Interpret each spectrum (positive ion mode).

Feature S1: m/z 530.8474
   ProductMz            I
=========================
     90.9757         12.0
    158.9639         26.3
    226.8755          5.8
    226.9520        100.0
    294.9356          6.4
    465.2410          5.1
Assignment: Reads as inorganic or metal-containing ion. It comes off at 10.2 min.

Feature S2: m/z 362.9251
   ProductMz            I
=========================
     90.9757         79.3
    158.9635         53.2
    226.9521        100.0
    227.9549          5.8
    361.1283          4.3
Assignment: Reads as inorganic or metal-containing ion. It comes off at 10.2 min.

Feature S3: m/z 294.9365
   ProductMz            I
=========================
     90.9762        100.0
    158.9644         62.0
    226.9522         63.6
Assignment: Reads as inorganic or metal-containing ion. It comes off at 10.2 min.

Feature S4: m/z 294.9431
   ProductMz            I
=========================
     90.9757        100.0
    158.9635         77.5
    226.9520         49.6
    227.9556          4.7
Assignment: Reads as inorganic or metal-containing ion. It comes off at 10.3 min.

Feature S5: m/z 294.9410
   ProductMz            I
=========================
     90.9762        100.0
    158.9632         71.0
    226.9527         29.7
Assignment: Reads as inorganic or metal-containing ion. It comes off at 10.3 min.

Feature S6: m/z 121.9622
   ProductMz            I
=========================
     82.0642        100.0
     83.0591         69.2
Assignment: Reads as inorganic or metal-containing ion. This scan alone may not settle the call. It comes off at 10.3 min.

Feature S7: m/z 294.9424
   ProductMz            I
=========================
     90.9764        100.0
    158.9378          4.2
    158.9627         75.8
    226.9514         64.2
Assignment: Reads as inorganic or metal-containing ion. It comes off at 10.3 min.

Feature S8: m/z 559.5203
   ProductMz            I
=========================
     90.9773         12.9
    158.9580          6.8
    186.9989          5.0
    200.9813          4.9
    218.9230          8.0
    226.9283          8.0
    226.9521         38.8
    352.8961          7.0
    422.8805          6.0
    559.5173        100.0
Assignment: Best ion formula, uncertain: C34H68N2NaO2+. This ion alone may not settle the call. It comes off at 10.3 min.

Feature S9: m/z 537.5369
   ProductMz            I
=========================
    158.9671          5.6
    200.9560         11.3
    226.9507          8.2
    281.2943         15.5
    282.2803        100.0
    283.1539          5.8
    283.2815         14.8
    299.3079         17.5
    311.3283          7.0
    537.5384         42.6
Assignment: Best ion formula, uncertain: C34H69N2O2+. It comes off at 10.4 min.
Chance of each structure for C34H68N2O2 [M+H]+: 32% N-[2-(hexadecanoylamino)ethyl]hexadecanamide, CCCCCCCCCCCCCCCC(=O)NCCNC(=O)CCCCCCCCCCCCCCC | 68% other
Fragment ions: m/z 281.2943 C18H37N2+ | m/z 282.2803 C18H36NO+ | m/z 299.3079 C18H39N2O+ | m/z 537.5384 precursor

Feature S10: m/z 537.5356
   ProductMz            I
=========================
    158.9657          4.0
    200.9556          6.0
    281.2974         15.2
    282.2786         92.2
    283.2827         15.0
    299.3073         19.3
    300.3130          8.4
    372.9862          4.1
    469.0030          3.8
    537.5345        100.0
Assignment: C34H69N2O2+; most likely C34H68N2O2 as [M+H]+. No structure assigned. This scan alone may not settle the call. It comes off at 10.4 min.
Chance of each structure for C34H68N2O2 [M+H]+: 17% N-[2-(hexadecanoylamino)ethyl]hexadecanamide, CCCCCCCCCCCCCCCC(=O)NCCNC(=O)CCCCCCCCCCCCCCC | 3% 2-hexyl-N-[2-(2-hexyldecanoylamino)ethyl]decanamide, CCCCCCCCC(CCCCCC)C(=O)NCCNC(=O)C(CCCCCC)CCCCCCCC | 80% other
Fragment ions: m/z 281.2974 C18H37N2+ | m/z 282.2786 C18H36NO+ | m/z 299.3073 C18H39N2O+ | m/z 537.5345 precursor

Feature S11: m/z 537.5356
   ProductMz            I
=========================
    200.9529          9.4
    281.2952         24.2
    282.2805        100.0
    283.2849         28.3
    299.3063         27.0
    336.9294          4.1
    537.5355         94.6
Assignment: [M+H]+ of C34H68N2O2; a weak lead is N-[2-(hexadecanoylamino)ethyl]hexadecanamide, CCCCCCCCCCCCCCCC(=O)NCCNC(=O)CCCCCCCCCCCCCCC or something close to it. It comes off at 10.4 min.
Chance of each structure for C34H68N2O2 [M+H]+: 65% N-[2-(hexadecanoylamino)ethyl]hexadecanamide, CCCCCCCCCCCCCCCC(=O)NCCNC(=O)CCCCCCCCCCCCCCC | 35% other
Fragment ions: m/z 281.2952 C18H37N2+ | m/z 282.2805 C18H36NO+ | m/z 299.3063 C18H39N2O+ | m/z 537.5355 precursor

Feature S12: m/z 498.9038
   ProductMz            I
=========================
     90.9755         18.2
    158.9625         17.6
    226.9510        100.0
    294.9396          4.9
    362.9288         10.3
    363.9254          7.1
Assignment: Reads as inorganic or metal-containing ion. It comes off at 10.4 min.

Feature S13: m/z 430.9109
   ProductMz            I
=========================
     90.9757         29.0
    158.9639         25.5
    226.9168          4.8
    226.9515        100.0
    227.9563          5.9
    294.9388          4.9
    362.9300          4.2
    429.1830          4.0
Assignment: Reads as inorganic or metal-containing ion. It comes off at 10.4 min.

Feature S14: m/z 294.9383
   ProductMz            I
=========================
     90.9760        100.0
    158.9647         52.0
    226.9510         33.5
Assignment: Reads as inorganic or metal-containing ion. It comes off at 10.5 min.

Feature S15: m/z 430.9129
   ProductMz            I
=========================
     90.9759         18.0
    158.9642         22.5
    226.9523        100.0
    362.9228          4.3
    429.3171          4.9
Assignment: Reads as inorganic or metal-containing ion. It comes off at 10.5 min.

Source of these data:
Organism or sample type: Homo sapiens
Acquired on: impact
Method: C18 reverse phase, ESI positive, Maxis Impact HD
Extract: ethanol-water (9:1)
Time: day 6
Clinical group: healthy
Material: feces
Data set: Malawi Legume Study
